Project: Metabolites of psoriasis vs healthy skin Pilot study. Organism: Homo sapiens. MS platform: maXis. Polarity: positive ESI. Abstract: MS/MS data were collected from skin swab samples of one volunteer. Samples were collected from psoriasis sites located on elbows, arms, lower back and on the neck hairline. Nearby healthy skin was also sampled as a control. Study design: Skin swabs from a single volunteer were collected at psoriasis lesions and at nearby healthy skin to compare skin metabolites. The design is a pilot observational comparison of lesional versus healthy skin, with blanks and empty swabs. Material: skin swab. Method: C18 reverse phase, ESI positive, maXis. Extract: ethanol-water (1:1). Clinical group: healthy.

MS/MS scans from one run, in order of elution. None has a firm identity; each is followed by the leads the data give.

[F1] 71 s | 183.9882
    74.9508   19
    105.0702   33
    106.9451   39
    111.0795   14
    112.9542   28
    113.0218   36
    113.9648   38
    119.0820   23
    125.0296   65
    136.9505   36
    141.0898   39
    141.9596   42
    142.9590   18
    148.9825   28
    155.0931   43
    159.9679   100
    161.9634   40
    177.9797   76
Reads as inorganic or metal-containing ion.

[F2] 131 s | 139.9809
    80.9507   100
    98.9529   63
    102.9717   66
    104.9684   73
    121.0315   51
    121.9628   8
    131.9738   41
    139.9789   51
Reads as inorganic or metal-containing ion.

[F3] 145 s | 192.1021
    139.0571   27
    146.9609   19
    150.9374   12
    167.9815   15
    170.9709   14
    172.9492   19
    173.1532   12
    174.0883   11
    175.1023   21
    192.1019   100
Tentative composition C11H14NO2+. Much of the strong signal is not assigned to this ion.

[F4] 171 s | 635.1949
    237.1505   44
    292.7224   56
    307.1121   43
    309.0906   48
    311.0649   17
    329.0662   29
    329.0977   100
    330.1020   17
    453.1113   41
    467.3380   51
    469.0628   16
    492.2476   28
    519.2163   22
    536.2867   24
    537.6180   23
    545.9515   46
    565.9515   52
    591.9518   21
Tentative composition C28H36NaO15+.

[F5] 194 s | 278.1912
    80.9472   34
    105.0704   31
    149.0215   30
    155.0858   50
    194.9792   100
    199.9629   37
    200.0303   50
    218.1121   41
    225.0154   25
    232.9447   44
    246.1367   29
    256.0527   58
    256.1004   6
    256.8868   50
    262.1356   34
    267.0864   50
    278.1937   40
Not annotated.

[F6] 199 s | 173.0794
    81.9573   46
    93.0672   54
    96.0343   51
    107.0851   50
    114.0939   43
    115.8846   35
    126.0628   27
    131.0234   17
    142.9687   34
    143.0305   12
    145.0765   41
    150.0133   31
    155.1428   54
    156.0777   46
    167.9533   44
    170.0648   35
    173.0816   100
No confident match or formula.

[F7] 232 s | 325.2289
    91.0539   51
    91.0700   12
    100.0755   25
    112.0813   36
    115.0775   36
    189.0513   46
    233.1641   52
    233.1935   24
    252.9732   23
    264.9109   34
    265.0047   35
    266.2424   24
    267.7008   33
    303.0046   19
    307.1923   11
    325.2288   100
Not annotated.

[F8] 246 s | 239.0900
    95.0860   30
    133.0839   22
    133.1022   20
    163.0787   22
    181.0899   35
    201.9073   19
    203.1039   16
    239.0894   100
Tentative composition C10H16NaO5+. This ion alone may not settle the call.

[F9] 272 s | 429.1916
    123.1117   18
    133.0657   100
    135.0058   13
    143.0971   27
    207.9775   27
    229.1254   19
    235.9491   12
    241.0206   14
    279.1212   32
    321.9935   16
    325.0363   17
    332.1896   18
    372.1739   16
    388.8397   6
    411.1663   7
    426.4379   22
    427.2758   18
Tentative composition C24H29O7+. This ion alone may not settle the call. Much of the strong signal is not assigned to this ion.

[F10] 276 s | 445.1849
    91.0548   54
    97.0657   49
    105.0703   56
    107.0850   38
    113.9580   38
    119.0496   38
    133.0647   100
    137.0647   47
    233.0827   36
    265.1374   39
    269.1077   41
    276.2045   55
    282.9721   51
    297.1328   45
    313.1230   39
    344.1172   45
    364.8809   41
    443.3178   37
Unassigned.

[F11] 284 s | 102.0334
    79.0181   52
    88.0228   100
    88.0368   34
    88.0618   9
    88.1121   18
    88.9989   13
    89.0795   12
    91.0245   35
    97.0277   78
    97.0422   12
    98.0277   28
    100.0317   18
No confident match or formula.

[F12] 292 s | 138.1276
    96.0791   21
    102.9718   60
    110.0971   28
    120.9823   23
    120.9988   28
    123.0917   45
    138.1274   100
Tentative composition C9H16N+. Much of the strong signal is not assigned to this ion.

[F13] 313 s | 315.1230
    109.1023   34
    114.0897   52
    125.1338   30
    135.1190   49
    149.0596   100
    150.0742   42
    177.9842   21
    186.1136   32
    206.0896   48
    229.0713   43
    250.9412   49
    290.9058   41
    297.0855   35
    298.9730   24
Tentative composition C18H19O5+. This ion alone may not settle the call. Much of the strong signal is not assigned to this ion.

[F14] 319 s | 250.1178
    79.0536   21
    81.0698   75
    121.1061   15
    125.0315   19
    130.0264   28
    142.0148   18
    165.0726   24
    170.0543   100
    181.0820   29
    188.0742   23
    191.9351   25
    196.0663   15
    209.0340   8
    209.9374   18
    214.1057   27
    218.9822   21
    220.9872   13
Not annotated.

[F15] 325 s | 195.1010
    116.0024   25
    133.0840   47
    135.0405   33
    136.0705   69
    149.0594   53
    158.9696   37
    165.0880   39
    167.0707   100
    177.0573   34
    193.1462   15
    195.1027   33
Losses from the precursor: C2H4 to 167.0707, C2H6O to 149.0594.
